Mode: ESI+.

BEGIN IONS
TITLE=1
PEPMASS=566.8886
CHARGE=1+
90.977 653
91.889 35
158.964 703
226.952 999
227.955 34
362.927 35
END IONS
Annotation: Likely inorganic or metal-containing ion. RT = 7.5 min

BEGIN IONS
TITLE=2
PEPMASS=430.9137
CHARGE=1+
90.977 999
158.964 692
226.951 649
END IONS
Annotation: Reads as salt cluster ion (C6H6O12Na7+). RT = 7.2 min

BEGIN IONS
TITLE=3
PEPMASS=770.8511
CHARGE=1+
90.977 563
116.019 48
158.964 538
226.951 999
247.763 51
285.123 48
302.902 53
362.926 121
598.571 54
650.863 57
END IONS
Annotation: Reads as salt cluster ion (C11H11O22Na12+). A better scan would help confirm this. RT = 7.5 min

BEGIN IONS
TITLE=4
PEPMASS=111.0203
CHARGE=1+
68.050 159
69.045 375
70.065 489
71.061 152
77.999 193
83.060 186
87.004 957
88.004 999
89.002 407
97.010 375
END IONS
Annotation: No formula scored well. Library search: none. RT = 7.2 min

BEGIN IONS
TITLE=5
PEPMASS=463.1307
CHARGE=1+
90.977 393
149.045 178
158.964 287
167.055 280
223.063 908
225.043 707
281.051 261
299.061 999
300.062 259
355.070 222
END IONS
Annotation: No formula scored well. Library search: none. RT = 7.3 min

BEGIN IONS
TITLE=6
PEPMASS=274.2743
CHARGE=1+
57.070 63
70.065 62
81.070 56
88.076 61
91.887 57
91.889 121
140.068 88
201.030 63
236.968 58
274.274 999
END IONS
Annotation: Ion formula probably C16H36NO2+. RT = 7.5 min

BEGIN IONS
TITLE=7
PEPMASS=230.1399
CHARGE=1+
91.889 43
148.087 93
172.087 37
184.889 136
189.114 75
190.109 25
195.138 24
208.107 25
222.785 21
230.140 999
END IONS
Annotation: Composition C12H16N5+; not identified further. A better scan would help confirm this. RT = 7.3 min

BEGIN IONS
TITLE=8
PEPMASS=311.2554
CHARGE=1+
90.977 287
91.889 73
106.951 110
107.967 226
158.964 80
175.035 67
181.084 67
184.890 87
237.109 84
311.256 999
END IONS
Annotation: Ion formula probably C17H36NaO3+. Another ion of the same compound would help confirm this. RT = 7.3 min

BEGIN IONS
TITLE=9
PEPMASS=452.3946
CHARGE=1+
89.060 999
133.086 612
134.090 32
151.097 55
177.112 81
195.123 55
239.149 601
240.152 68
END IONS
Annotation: [M+NH4]+ of C24H50O6; probably CCCCCCCCCCCCCCOCCOCCOCCOCCOCCO or a near isomer. Likely class: Organooxygen compounds. RT = 7.5 min.
Peaks:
239.149 = C10H23O6+
195.123 = C8H19O5+
151.097 = C6H15O4+
Structure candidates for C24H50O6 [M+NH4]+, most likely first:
CCCCCCCCCCCCCCOCCOCCOCCOCCOCCO, p=74%
not listed, p=26%

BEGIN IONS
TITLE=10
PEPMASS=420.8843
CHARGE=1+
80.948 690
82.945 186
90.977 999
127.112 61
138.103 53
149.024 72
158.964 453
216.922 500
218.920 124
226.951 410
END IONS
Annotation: Likely inorganic or metal-containing ion. RT = 7.5 min

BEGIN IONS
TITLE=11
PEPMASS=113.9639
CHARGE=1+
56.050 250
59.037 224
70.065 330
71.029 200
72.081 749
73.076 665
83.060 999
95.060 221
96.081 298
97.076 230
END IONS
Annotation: No formula scored well. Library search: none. RT = 7.1 min

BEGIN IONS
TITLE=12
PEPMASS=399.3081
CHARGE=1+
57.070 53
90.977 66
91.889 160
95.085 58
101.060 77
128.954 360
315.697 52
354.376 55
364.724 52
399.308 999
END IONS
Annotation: Ion formula probably C21H44NaO5+. Another ion of the same compound would help confirm this. RT = 7.3 min

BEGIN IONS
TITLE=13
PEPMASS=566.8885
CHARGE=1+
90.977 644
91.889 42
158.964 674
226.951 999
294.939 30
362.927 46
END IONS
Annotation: Likely inorganic or metal-containing ion. RT = 7.2 min

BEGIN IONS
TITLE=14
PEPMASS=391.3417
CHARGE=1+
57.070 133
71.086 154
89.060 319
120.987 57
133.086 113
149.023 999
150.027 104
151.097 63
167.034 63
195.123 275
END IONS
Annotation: Composition C22H47O5+; not identified further. RT = 7.5 min

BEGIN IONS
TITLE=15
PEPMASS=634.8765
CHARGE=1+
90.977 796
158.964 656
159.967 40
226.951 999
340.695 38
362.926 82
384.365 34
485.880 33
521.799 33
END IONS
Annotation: Likely inorganic or metal-containing ion. RT = 7.4 min

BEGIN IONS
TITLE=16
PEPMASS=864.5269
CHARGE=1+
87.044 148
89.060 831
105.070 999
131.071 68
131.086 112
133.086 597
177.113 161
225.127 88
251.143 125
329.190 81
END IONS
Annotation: By mass alone: 133.086 C6H13O3+, 131.086 C10H11+, 131.071 C6H11O3+, 105.070 C8H9+, 89.060 C4H9O2+, 87.044 C4H7O2+. No formula scored well. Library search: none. RT = 7.1 min

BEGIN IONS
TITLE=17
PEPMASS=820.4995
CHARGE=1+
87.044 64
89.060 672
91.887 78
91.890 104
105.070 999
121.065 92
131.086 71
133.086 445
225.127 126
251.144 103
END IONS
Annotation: By mass alone: 133.086 C6H13O3+, 131.086 C10H11+, 121.065 C8H9O+, 105.070 C8H9+, 89.060 C4H9O2+, 87.044 C4H7O2+. No formula scored well. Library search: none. RT = 7.1 min

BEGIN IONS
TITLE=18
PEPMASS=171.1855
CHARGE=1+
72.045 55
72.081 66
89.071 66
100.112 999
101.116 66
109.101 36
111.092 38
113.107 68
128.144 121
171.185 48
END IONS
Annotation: C10H23N2+; most likely C10H22N2 as [M+H]+. No structure assigned. RT = 7.1 min.
Peaks:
171.185 = C10H23N2+ precursor
128.144 = C8H18N+ loss of C2H5N
113.107 = C6H13N2+ loss of C4H10
100.112 = C6H14N+ loss of C4H9N
72.081 = C4H10N+ loss of C6H13N

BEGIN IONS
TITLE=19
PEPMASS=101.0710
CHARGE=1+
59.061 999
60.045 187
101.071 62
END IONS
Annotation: C4H9N2O+; most likely C4H8N2O as [M+H]+. No structure assigned. RT = 7.2 min.
Peaks:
101.071 = C4H9N2O+ precursor
60.045 = C2H6NO+ loss of C2H3N
59.061 = C2H7N2+ loss of C2H2O
Structure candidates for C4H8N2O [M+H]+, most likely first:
N-(1-aminoethenyl)acetamide, C=C(N)NC(C)=O, p=19%
N-(methyliminomethyl)acetamide, CN=CNC(C)=O, p=7%
not listed, p=74%

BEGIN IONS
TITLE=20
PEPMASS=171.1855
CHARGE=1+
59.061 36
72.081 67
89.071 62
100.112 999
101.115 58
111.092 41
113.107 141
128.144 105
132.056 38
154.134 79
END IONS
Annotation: C10H23N2+; most likely C10H22N2 as [M+H]+. No structure assigned. RT = 7.5 min.
Peaks:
128.144 = C8H18N+ loss of C2H5N
113.107 = C6H13N2+ loss of C4H10
100.112 = C6H14N+ loss of C4H9N
72.081 = C4H10N+ loss of C6H13N

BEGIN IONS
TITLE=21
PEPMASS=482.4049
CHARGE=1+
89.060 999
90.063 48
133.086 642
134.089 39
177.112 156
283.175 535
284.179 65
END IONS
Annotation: C25H56NO7+; most likely C25H52O7 as [M+NH4]+. No structure assigned. Likely class: Organooxygen compounds. RT = 7.2 min.
Peaks:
283.175 = C12H27O7+
Structure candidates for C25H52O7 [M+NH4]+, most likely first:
CCCCCCCCCCCCCOCCOCCOCCOCCOCCOCCO, p=27%
CCCCCCCCCCCC(C)OCCOCCOCCOCCOCCOCCO (in silico), p=8%
not listed, p=65%

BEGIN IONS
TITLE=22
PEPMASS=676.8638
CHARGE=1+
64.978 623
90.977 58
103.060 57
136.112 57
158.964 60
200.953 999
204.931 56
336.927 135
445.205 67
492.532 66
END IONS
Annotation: Likely inorganic or metal-containing ion. RT = 7.4 min

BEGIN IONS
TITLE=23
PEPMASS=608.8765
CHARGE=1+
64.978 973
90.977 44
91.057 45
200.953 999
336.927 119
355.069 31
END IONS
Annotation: Likely inorganic or metal-containing ion. RT = 7.5 min

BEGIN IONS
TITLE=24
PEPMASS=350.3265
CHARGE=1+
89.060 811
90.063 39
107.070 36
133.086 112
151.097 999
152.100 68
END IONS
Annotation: [M+NH4]+ of C19H40O4; a weak lead is 2-[2-(2-tridecoxyethoxy)ethoxy]ethanol, CCCCCCCCCCCCCOCCOCCOCCO or something close to it. Likely class: Organooxygen compounds. RT = 7.2 min.
Peaks:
151.097 = C6H15O4+
Structure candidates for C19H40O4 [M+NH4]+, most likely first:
2-[2-(2-tridecoxyethoxy)ethoxy]ethanol, CCCCCCCCCCCCCOCCOCCOCCO, p=50%
2-[2-(2-tridecan-2-yloxyethoxy)ethoxy]ethanol, CCCCCCCCCCCC(C)OCCOCCOCCO, p=9%
not listed, p=41%

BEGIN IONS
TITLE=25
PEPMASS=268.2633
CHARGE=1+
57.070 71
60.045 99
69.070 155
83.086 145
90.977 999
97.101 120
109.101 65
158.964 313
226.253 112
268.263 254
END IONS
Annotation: Ion formula probably C17H34NO+. A better scan would help confirm this. Much of the strong signal is not assigned to this ion. RT = 7.1 min

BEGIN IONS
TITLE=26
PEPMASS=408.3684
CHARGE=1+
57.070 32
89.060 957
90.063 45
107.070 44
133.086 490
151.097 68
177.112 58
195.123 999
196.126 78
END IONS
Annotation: [M+NH4]+ of C22H46O5; a weak lead is 2-[2-[2-(2-tetradecoxyethoxy)ethoxy]ethoxy]ethanol, CCCCCCCCCCCCCCOCCOCCOCCOCCO or something close to it. Likely class: Organooxygen compounds. RT = 7.5 min.
Peaks:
195.123 = C8H19O5+
151.097 = C6H15O4+
107.070 = C4H11O3+
Structure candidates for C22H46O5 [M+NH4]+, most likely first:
2-[2-[2-(2-tetradecoxyethoxy)ethoxy]ethoxy]ethanol, CCCCCCCCCCCCCCOCCOCCOCCOCCO, p=64%
not listed, p=36%

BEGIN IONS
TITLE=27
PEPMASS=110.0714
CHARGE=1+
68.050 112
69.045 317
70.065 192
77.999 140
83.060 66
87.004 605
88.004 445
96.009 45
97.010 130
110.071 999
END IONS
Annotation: Composition C5H8N3+; not identified further. A better scan would help confirm this. RT = 7.2 min

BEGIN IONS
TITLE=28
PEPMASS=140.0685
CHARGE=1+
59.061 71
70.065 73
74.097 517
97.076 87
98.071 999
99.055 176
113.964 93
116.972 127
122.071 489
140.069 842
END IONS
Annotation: By mass alone: 99.055 C4H7N2O+, 98.071 C4H8N3+, 70.065 C4H8N+, 59.061 C2H7N2+. No formula scored well. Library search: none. RT = 7.2 min

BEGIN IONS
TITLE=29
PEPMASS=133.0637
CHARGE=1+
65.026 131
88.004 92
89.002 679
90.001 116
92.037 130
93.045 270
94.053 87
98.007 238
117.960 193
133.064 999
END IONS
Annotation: By mass alone: 93.045 C5H5N2+. No formula scored well. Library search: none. RT = 7.3 min

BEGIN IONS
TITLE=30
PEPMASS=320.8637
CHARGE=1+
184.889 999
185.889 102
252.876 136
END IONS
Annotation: Likely inorganic or metal-containing ion. RT = 7.4 min

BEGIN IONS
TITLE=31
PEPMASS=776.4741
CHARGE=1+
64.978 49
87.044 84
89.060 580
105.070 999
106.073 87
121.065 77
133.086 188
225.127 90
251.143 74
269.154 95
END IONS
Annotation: By mass alone: 133.086 C6H13O3+, 121.065 C8H9O+, 105.070 C8H9+, 89.060 C4H9O2+, 87.044 C4H7O2+. No formula scored well. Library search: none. RT = 7.1 min

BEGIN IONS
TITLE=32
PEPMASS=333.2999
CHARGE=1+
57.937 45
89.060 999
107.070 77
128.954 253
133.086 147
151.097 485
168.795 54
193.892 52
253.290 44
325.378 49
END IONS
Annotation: [M+H]+ of C19H40O4; a weak lead is 2-[2-(2-tridecoxyethoxy)ethoxy]ethanol, CCCCCCCCCCCCCOCCOCCOCCO or something close to it. Likely class: Organooxygen compounds. RT = 7.3 min.
Peaks:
253.290 = C18H37+ loss of CH4O4
151.097 = C6H15O4+
107.070 = C4H11O3+
Structure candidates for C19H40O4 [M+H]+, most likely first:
2-[2-(2-tridecoxyethoxy)ethoxy]ethanol, CCCCCCCCCCCCCOCCOCCOCCO, p=69%
not listed, p=31%

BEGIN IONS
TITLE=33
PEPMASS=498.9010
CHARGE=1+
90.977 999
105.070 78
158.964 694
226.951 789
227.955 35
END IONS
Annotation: Reads as salt cluster ion (C7H3O10F6Na6+). RT = 7.3 min

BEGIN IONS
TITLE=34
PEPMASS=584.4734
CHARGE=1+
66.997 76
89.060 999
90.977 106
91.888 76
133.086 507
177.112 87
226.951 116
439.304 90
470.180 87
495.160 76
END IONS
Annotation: [M+NH4]+ of C30H62O9; a weak lead is CCCCCCCCCCCCCCOCCOCCOCCOCCOCCOCCOCCOCCO or something close to it. Likely class: Organooxygen compounds. A better scan would help confirm this. RT = 7.5 min.
Peaks:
177.112 = C8H17O4+
133.086 = C6H13O3+
89.060 = C4H9O2+
Structure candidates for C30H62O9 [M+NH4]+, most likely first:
CCCCCCCCCCCCCCOCCOCCOCCOCCOCCOCCOCCOCCO, p=55%
not listed, p=45%

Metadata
Mass spectrometer: Q Exactive
Study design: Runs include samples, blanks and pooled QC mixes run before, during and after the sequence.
Run details: method: middle of sequence; run type: blank
Study: Laboratory UC Berkeley Metabolomics
Keywords: metabolomics, LC/MS
Repository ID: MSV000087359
